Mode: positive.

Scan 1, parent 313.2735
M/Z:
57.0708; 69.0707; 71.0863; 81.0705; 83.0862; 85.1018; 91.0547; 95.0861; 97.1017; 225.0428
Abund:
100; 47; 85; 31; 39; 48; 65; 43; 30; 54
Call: Low-mass fragments fit 97.1017 C7H13+, 95.0861 C7H11+, 91.0547 C7H7+, 85.1018 C6H13+, 83.0862 C6H11+, 81.0705 C6H9+, 71.0863 C5H11+, 69.0707 C5H9+, 57.0708 C4H9+. It comes off at 3109 s.

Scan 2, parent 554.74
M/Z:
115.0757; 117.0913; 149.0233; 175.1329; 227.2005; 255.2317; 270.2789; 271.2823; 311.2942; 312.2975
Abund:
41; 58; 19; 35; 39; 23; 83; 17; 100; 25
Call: Low-mass fragments fit 117.0913 C6H13O2+, 115.0757 C6H11O2+. It comes off at 3109 s.

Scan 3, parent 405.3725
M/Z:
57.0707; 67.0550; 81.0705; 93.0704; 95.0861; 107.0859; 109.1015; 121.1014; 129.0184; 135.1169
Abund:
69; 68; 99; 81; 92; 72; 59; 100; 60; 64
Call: Low-mass fragments fit 135.1169 C10H15+, 121.1014 C9H13+, 109.1015 C8H13+, 107.0859 C8H11+, 95.0861 C7H11+, 93.0704 C7H9+, 81.0705 C6H9+, 67.0550 C5H7+, 57.0707 C4H9+. It comes off at 3108 s.

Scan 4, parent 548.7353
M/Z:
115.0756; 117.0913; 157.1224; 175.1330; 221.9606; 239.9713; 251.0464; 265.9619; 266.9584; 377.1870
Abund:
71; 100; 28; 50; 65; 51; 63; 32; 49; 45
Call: Low-mass fragments fit 117.0913 C6H13O2+, 115.0756 C6H11O2+. It comes off at 3120 s.

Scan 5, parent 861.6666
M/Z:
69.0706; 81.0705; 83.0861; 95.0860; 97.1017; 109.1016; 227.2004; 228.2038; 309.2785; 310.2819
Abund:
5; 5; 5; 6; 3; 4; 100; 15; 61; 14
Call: Low-mass fragments fit 95.0860 C7H11+, 83.0861 C6H11+. It comes off at 3113 s.

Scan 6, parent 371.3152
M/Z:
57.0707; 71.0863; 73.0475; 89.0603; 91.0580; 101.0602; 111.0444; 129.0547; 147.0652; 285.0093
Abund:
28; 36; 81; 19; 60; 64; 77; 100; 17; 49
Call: Low-mass fragments fit 111.0444 C6H7O2+, 101.0602 C5H9O2+, 89.0603 C4H9O2+, 71.0863 C5H11+, 57.0707 C4H9+. It comes off at 3108 s.

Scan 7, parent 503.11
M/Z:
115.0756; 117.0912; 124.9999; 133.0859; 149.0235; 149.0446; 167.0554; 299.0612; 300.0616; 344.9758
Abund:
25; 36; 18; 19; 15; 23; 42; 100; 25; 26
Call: Likely siloxane background ion. Estimated probability 0.95. It comes off at 3117 s.

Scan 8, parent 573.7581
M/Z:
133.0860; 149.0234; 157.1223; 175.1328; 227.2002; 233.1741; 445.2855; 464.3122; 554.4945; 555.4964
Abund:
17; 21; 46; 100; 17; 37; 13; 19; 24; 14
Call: No confident match or formula. It comes off at 3106 s.

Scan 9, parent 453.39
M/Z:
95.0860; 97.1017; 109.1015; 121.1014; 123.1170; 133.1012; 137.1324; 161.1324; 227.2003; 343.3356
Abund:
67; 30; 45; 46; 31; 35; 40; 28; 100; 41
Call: The ion at 227.2003 would be the monomer if this is a proton-bound dimer. Low-mass fragments fit 123.1170 C9H15+, 121.1014 C9H13+, 109.1015 C8H13+, 97.1017 C7H13+, 95.0860 C7H11+. It comes off at 3121 s.

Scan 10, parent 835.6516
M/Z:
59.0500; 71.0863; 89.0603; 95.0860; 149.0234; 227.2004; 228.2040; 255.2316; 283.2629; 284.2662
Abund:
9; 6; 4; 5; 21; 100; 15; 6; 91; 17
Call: Low-mass fragments fit 95.0860 C7H11+, 71.0863 C5H11+, 59.0500 C3H7O+. It comes off at 3116 s.

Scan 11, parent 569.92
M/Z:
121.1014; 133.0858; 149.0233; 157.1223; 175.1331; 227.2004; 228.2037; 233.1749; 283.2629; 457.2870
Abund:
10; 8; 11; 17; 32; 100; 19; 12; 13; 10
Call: Low-mass fragments fit 121.1014 C9H13+. It comes off at 3110 s.

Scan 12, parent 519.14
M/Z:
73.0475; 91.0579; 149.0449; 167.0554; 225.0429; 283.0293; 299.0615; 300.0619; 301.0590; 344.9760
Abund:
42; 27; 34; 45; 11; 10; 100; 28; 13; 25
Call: Likely siloxane background ion. Estimated probability 0.95. It comes off at 3115 s.

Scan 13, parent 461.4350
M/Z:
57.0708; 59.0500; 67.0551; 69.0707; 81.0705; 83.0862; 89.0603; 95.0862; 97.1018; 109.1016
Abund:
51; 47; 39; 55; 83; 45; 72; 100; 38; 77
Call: Low-mass fragments fit 109.1016 C8H13+, 97.1018 C7H13+, 95.0862 C7H11+, 89.0603 C4H9O2+, 83.0862 C6H11+, 81.0705 C6H9+, 69.0707 C5H9+, 67.0551 C5H7+, 59.0500 C3H7O+. It comes off at 3109 s.

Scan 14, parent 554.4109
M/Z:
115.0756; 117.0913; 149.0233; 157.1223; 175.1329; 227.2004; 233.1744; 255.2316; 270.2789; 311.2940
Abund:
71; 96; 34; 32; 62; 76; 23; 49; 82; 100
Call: Low-mass fragments fit 117.0913 C6H13O2+, 115.0756 C6H11O2+. It comes off at 3119 s.

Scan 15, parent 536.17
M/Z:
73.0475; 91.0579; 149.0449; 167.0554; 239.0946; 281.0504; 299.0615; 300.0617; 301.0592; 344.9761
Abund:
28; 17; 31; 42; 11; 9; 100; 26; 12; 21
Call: Likely siloxane background ion. Estimated probability 0.95. It comes off at 3112 s.

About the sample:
Organism: Theonella swinhoei
MS platform: Q Exactive
Preparation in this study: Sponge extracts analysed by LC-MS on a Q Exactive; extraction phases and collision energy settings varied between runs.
Study design: Extracts of Theonella swinhoei (white chemotype) sponges from Israel and Japan were analysed by LC-MS to study production of theonellamide peptides. Runs cover whole sponge, separated cell fractions and different extraction or acquisition settings.
Title: Theonella swinhoei (white chemotype)
